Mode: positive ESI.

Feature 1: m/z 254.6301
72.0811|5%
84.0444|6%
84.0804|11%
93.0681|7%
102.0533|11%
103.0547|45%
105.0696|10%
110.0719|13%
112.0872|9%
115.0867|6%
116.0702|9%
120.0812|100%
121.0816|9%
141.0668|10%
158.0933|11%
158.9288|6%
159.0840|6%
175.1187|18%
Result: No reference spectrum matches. No formula scored well. Retention time: 2.9 min.

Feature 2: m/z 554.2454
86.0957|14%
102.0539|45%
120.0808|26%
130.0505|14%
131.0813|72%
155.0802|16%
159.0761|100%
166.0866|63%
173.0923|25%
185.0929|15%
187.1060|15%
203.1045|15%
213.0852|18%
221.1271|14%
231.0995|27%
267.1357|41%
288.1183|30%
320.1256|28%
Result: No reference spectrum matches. No formula scored well. Small ions: 173.0923 C7H13N2O3+, 166.0866 C9H12NO2+, 159.0761 C6H11N2O3+, 131.0813 C5H11N2O2+, 130.0505 C5H8NO3+, 120.0808 C8H10N+. Often a marker: 120.0808 (phenylalanine immonium); isomers are possible. Retention time: 3.4 min.

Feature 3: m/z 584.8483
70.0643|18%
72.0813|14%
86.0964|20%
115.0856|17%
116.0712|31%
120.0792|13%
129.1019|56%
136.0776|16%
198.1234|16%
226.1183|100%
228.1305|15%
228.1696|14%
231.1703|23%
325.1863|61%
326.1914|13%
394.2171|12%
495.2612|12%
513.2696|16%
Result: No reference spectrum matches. No formula scored well. Small ions: 116.0712 C5H10NO2+, 86.0964 C5H12N+, 72.0813 C4H10N+. Often a marker: 86.0964 (leucine or isoleucine immonium); isomers are possible. Retention time: 3.9 min.

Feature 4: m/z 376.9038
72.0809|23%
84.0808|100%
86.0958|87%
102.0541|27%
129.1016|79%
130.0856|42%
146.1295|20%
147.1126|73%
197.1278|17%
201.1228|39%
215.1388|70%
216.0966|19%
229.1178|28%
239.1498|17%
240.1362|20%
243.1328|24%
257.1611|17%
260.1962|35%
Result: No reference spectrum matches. No formula scored well. Small ions: 147.1126 C6H15N2O2+, 146.1295 C6H16N3O+, 86.0958 C5H12N+, 84.0808 C5H10N+, 72.0809 C4H10N+. Often a marker: 86.0958 (leucine or isoleucine immonium), 84.0808 (lysine or pipecolate immonium); isomers are possible. Retention time: 3.9 min.

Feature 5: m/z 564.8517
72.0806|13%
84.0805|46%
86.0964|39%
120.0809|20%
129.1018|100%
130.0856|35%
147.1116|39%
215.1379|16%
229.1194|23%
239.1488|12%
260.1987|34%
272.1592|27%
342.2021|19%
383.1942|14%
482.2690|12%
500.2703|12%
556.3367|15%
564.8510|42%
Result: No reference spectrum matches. No formula scored well. Small ions: 120.0809 C8H10N+, 86.0964 C5H12N+, 84.0805 C5H10N+, 72.0806 C4H10N+. Often a marker: 120.0809 (phenylalanine immonium), 86.0964 (leucine or isoleucine immonium), 84.0805 (lysine or pipecolate immonium); isomers are possible. Retention time: 3.9 min.

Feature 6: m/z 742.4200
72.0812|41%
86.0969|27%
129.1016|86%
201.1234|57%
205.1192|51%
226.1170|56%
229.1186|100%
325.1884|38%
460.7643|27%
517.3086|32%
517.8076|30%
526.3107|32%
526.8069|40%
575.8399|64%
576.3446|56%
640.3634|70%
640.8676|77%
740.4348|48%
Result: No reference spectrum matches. No formula scored well. Small ions: 86.0969 C5H12N+, 72.0812 C4H10N+. Often a marker: 86.0969 (leucine or isoleucine immonium); isomers are possible. Retention time: 3.9 min.

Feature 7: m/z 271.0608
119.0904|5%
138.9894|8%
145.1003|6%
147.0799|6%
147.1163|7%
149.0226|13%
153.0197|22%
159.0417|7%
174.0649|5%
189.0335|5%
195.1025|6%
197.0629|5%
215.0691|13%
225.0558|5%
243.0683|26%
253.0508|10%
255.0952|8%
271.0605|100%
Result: Ion formula C15H11O5+; adduct and structure open. Retention time: 4.9 min.

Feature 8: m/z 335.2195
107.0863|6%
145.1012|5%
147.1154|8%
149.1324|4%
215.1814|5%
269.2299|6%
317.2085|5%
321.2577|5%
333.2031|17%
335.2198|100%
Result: Ion formula C18H32NaO4+; adduct and structure open. Retention time: 6.0 min.

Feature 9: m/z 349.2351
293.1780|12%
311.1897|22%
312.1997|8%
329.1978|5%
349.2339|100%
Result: Tentative composition C19H34NaO4+. Another ion of the same compound would help confirm this. Retention time: 6.8 min.

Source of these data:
Source: Acinonyx jubatus
Mass spectrometer: maXis
Time: DAY 5
Material: feces
Health: healthy
Treatment: diet change to new meat diet
Method: C18 positive ESI maXis
Title: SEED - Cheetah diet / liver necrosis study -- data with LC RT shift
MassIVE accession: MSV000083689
